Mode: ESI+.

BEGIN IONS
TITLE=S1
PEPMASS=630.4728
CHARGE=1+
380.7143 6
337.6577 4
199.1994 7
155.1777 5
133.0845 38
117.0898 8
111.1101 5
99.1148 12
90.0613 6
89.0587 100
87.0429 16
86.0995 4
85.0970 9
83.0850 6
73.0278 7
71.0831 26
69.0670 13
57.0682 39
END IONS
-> [M+NH4]+ of C31H64O11; a weak lead is CCCCCCCCCCCOCCOCCOCCOCCOCCOCCOCCOCCOCCOCCO or something close to it. Class: Organooxygen compounds. (p = 0.58). Elutes at 2.4 min.
Candidates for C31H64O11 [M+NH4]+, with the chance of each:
CCCCCCCCCCCOCCOCCOCCOCCOCCOCCOCCOCCOCCOCCO, p=58%
something else, p=42%
Peaks:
m/z 155.1777 C11H23+
m/z 133.0845 C6H13O3+
m/z 117.0898 C6H13O2+
m/z 89.0587 C4H9O2+
m/z 87.0429 C4H7O2+
m/z 83.0850 C6H11+
m/z 73.0278 C3H5O2+
m/z 57.0682 C4H9+

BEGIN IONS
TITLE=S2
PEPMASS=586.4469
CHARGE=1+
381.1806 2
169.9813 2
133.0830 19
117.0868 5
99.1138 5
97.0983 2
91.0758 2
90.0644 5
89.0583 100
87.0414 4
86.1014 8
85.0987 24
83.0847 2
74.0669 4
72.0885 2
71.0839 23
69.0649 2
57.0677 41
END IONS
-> [M+NH4]+ of C29H60O10; a weak lead is CCCCCCCCCCCOCCOCCOCCOCCOCCOCCOCCOCCOCCO or something close to it. Class: Organooxygen compounds. This scan alone may not settle the call. (p = 0.51). Elutes at 2.5 min.
Candidates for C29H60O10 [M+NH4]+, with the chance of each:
CCCCCCCCCCCOCCOCCOCCOCCOCCOCCOCCOCCOCCO, p=23%
something else, p=77%
Peaks:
m/z 89.0583 C4H9O2+
m/z 71.0839 C5H11+

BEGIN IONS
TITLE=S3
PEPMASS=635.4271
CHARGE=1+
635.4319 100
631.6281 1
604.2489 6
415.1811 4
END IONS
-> Composition C31H64NaO11+; not identified further. This ion alone may not settle the call. Elutes at 2.5 min.

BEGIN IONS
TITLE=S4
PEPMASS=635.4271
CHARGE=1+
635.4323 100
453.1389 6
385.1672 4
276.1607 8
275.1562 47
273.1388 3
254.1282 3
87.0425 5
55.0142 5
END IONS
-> Ion formula probably C31H64NaO11+. This ion alone may not settle the call. Elutes at 2.5 min.

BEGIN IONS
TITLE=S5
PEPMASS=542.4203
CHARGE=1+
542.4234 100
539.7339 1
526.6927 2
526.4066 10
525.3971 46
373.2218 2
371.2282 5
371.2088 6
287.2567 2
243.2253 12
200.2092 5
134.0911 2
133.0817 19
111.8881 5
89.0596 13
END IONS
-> Ion formula probably C27H60NO9+. (p = 0.70). Elutes at 2.5 min.
Candidates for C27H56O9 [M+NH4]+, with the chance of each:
CCCCCCCCCCCOCCOCCOCCOCCOCCOCCOCCOCCO, p=48%
something else, p=52%
Peaks:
m/z 542.4234 precursor
m/z 525.3971 C27H57O9+ loss of NH3
m/z 371.2282 C16H35O9+ loss of C11H25N
m/z 287.2567 C17H35O3+
m/z 89.0596 C4H9O2+

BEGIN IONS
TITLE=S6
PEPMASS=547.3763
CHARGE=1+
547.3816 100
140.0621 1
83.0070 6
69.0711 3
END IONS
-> Ion formula probably C27H56NaO9+. This ion alone may not settle the call. Elutes at 2.5 min.

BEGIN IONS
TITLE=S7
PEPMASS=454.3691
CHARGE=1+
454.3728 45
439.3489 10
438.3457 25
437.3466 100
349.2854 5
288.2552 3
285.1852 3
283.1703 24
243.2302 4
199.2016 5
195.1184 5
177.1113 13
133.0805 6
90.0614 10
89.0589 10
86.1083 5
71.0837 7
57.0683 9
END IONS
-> Ion C23H52NO7+, likely [M+NH4]+ of C23H48O7; structure open. Class: Organooxygen compounds. This scan alone may not settle the call. (p = 0.92). Elutes at 2.5 min.
Candidates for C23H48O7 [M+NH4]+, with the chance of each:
CCCCCCCCCCCOCCOCCOCCOCCOCCOCCO, p=19%
something else, p=81%
Peaks:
m/z 454.3728 precursor
m/z 437.3466 C23H49O7+ loss of NH3
m/z 243.2302 C15H31O2+
m/z 177.1113 C8H17O4+
m/z 89.0589 C4H9O2+
m/z 71.0837 C5H11+
m/z 57.0683 C4H9+

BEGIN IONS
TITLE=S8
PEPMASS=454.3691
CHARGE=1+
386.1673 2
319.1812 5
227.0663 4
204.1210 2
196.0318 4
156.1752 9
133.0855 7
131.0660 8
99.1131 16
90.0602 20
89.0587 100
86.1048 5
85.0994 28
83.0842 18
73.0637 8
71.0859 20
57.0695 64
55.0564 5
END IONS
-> [M+NH4]+ of C23H48O7; a weak lead is CCCCCCCCCCCOCCOCCOCCOCCOCCOCCO or something close to it. Class: Organooxygen compounds. (p = 0.51). Elutes at 2.5 min.
Candidates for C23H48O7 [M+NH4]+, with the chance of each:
CCCCCCCCCCCOCCOCCOCCOCCOCCOCCO, p=51%
something else, p=49%
Peaks:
m/z 156.1752 C10H22N+
m/z 133.0855 C6H13O3+
m/z 89.0587 C4H9O2+
m/z 85.0994 C6H13+
m/z 83.0842 C6H11+
m/z 73.0637 C4H9O+
m/z 71.0859 C5H11+
m/z 57.0695 C4H9+

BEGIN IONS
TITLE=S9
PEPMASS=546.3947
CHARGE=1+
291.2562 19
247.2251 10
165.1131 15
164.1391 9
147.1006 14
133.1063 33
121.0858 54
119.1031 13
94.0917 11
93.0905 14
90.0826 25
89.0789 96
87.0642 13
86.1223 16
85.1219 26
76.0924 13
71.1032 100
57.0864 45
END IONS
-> Composition C29H56NO8+; not identified further. This scan alone may not settle the call. Much of the strong signal is not assigned to this ion. Elutes at 2.5 min.

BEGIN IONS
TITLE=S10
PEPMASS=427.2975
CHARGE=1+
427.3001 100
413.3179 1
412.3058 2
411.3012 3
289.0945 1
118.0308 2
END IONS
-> Ion formula probably C23H43N2O3S+. Elutes at 2.6 min.

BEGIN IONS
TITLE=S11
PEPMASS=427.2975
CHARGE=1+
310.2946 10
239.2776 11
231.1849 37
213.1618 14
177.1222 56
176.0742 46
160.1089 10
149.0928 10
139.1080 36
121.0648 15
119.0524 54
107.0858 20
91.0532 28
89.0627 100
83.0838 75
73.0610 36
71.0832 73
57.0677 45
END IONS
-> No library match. No confident formula. By mass alone: 107.0858 C8H11+, 83.0838 C6H11+. Elutes at 2.6 min.

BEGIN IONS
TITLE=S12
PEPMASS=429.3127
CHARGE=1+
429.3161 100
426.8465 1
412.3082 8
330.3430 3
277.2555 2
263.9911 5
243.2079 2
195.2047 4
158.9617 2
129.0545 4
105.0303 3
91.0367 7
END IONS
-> Ion formula probably C22H46NaO6+. This ion alone may not settle the call. Elutes at 2.6 min.

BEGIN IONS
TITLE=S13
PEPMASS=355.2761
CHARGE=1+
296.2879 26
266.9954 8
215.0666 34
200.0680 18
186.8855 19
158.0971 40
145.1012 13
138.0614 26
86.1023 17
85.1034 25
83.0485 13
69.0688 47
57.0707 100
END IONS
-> Likely siloxane background ion. This scan alone may not settle the call. (p = 0.93). Elutes at 2.7 min.

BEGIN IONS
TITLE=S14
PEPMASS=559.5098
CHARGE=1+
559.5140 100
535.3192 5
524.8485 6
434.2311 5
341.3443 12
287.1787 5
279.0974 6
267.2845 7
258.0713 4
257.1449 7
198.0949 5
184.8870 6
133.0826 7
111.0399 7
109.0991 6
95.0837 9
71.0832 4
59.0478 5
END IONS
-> Ion formula probably C34H68N2NaO2+. This ion alone may not settle the call. Elutes at 2.7 min.

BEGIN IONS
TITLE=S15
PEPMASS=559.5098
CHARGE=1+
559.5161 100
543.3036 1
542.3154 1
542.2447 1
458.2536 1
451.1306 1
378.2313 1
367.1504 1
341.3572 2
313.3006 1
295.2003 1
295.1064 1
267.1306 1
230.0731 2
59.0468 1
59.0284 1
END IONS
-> Composition C34H68N2NaO2+; not identified further. This ion alone may not settle the call. Elutes at 2.7 min.

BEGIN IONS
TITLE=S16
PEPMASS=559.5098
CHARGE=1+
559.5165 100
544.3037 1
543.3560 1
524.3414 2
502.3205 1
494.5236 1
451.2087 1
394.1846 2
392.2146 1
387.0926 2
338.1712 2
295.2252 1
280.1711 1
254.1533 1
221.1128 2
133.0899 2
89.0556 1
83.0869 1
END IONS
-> Composition C34H68N2NaO2+; not identified further. This ion alone may not settle the call. Elutes at 2.7 min.

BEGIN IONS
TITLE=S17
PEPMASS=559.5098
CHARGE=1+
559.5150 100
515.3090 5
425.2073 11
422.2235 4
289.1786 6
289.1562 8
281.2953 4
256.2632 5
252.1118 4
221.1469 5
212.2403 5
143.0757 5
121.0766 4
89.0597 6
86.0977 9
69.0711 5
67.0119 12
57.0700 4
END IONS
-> Ion formula probably C34H68N2NaO2+. This ion alone may not settle the call. Elutes at 2.7 min.

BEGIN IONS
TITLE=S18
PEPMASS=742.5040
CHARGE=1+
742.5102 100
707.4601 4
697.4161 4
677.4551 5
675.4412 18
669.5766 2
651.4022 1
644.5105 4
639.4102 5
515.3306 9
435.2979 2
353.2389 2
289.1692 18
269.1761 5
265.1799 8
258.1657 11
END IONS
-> Ion formula probably C40H72NO11+. This scan alone may not settle the call. (p = 0.80). Elutes at 2.8 min.
Peaks:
m/z 742.5102 precursor
m/z 677.4551 C39H65O9+ loss of CH7NO2
m/z 675.4412 C39H63O9+ loss of CH9NO2
m/z 644.5105 C36H70NO8+ loss of C4H2O3
m/z 639.4102 C35H59O10+ loss of C5H13NO
m/z 265.1799 C16H25O3+

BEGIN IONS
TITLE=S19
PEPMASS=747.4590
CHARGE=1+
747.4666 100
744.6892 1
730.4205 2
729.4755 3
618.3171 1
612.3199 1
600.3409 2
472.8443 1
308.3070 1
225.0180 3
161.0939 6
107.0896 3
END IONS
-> Ion formula probably C40H68NaO11+. This scan alone may not settle the call. Elutes at 2.8 min.

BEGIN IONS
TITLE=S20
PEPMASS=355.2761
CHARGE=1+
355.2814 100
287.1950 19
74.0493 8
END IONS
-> Likely siloxane background ion. This scan alone may not settle the call. (p = 0.93). Elutes at 2.8 min.

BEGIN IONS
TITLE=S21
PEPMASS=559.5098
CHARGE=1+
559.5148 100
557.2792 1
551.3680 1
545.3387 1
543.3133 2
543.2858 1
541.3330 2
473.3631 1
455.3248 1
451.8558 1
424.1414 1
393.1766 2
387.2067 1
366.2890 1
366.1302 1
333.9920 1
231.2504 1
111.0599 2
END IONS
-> Ion formula probably C34H68N2NaO2+. This ion alone may not settle the call. Elutes at 2.8 min.

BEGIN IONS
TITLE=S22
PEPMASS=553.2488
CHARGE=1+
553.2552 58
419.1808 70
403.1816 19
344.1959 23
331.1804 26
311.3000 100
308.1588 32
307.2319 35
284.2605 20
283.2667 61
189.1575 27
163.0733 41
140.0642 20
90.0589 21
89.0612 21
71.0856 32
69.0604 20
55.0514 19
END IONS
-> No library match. No confident formula. By mass alone: 71.0856 C5H11+. Elutes at 2.8 min.

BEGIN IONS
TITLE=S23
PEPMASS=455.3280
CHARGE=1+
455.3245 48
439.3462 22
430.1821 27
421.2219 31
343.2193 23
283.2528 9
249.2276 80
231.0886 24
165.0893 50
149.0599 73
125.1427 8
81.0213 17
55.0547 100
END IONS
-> Ion formula probably C24H48NaO6+. This scan alone may not settle the call. Elutes at 2.8 min.

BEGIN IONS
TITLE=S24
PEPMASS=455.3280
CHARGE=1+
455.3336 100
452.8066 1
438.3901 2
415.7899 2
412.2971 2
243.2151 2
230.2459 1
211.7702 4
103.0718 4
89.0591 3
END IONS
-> Ion formula probably C24H48NaO6+. This scan alone may not settle the call. Elutes at 2.9 min.

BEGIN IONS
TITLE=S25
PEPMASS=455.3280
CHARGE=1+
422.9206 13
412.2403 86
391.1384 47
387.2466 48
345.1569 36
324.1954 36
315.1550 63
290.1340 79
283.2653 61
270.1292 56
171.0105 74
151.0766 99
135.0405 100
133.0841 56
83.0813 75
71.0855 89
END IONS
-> Ion formula probably C24H48NaO6+. This scan alone may not settle the call. Elutes at 2.9 min.

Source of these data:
Organism or sample type: Antarctic bacteria
Mass spectrometer: Agilent QTOF
Preparation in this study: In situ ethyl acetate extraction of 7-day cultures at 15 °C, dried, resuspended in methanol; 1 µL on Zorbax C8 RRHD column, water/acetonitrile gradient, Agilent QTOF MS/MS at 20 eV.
Run details: treatment: untreated control; medium: M1
Project: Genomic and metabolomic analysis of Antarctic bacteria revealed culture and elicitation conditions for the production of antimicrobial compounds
